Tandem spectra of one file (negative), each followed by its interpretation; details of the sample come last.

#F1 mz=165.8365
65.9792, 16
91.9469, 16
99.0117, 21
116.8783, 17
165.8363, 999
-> Likely inorganic or metal-containing ion. (p = 0.65). It comes off at 4.1 min. CE 32.5.

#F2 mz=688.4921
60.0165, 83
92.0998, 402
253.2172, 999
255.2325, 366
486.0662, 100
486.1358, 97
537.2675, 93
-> Composition C37H71NO8P-; not identified further. It comes off at 3.3 min. CE 32.5.

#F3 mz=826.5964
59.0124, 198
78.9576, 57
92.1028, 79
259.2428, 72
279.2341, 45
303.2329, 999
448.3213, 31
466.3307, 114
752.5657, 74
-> Tentative composition C46H85NO9P-. The call may need more than this one scan. It comes off at 3.4 min. CE 32.5.

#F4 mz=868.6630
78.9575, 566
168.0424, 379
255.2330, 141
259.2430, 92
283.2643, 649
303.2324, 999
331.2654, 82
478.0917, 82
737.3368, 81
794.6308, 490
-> Composition C49H92N2O8P-; not identified further. The selected precursor is its M+1 isotope peak. The spectrum may be mixed. It comes off at 3.5 min. CE 32.5.

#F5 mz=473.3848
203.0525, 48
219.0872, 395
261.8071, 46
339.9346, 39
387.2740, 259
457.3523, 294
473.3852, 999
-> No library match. Candidate ion formulas, none certain: C28H57OS2- (score 0.09, explains 82%). It comes off at 3.4 min. CE 32.5.

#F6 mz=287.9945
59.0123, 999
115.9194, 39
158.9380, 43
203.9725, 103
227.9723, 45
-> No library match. Candidate ion formulas, none certain: C10H8Cl2N3O3- (score 0.25, explains 67%); C8H8N3O5P2- (score 0.13, explains 67%). It comes off at 4.5 min. CE 32.5.

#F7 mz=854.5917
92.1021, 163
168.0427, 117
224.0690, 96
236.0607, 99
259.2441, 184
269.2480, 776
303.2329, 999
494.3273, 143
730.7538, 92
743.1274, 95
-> Composition C47H85NO10P-; not identified further. It comes off at 3.4 min. CE 32.5.

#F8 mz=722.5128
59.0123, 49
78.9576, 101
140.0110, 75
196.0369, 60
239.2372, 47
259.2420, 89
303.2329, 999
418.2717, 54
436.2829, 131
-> Composition C41H73NO7P-; not identified further. It comes off at 3.4 min. CE 32.5.

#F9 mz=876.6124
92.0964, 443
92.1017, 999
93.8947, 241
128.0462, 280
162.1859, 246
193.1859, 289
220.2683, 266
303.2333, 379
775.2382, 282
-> Tentative composition C50H87NO9P-. A better scan would help confirm this. Some main peaks are unassigned, so the spectrum may be mixed. It comes off at 3.4 min. CE 32.5.

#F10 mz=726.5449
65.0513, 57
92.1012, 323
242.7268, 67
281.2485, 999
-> Tentative composition C41H77NO7P-. It comes off at 3.5 min. CE 32.5.

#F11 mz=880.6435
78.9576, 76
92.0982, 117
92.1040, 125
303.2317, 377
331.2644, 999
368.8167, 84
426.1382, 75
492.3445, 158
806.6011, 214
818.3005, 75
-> Composition C50H91NO9P-; not identified further. It comes off at 3.5 min. CE 32.5.

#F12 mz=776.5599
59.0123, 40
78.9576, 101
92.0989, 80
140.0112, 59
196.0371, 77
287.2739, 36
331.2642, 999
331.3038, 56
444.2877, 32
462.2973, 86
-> Composition C45H79NO7P-; not identified further. It comes off at 3.5 min. CE 32.5.

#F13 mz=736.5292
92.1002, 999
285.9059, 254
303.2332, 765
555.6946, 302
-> Tentative composition C42H75NO7P-. A better scan would help confirm this. Some main peaks are unassigned, so the spectrum may be mixed. It comes off at 3.5 min. CE 32.5.

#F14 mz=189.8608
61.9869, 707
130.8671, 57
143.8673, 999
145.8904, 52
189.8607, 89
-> Likely inorganic or metal-containing ion. (p = 0.80). It comes off at 4.3 min. CE 32.5.

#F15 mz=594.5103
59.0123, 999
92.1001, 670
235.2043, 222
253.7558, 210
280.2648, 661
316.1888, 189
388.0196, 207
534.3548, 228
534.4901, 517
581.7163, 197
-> Tentative composition C36H68NO5-. Some main peaks are unassigned, so the spectrum may be mixed. It comes off at 3.4 min. CE 32.5.

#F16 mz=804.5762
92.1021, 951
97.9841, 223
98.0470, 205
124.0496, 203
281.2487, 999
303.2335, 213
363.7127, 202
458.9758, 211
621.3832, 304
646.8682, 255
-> Composition C43H83NO10P-; not identified further. Some main peaks are unassigned, so the spectrum may be mixed. It comes off at 3.4 min. CE 32.5.

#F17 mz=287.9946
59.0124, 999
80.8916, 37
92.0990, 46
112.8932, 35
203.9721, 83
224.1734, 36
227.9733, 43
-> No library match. Candidate ion formulas, none certain: C10H8Cl2N3O3- (score 0.17, explains 66%). It comes off at 3.7 min. CE 32.5.

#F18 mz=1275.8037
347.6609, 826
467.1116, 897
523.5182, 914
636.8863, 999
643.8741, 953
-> Tentative composition C67H121O18P2-. Some main peaks are unassigned, so the spectrum may be mixed. It comes off at 3.3 min. CE 32.5.

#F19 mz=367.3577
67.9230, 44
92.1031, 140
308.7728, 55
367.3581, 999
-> Tentative composition C24H47O2-. It comes off at 3.4 min. CE 32.5.

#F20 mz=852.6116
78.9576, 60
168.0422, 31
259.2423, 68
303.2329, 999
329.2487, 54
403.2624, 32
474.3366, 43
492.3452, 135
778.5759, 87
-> Composition C48H87NO9P-; not identified further. It comes off at 3.4 min. CE 32.5.

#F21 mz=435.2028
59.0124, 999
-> Tentative composition C23H31O8-. It comes off at 4.0 min. CE 32.5.

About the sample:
Organism or sample type: Homo sapiens
Mass spectrometer: Thermo Q Exactive Orbitrap
Sample metadata: method: lipidomics, negative mode; extract: MeOH:MeCN:H2O (5:3:2); material: cultured CD34+-derived reticulocytes
Data set: Complete absence of GLUT1 does not impair human terminal erythroid differentiation
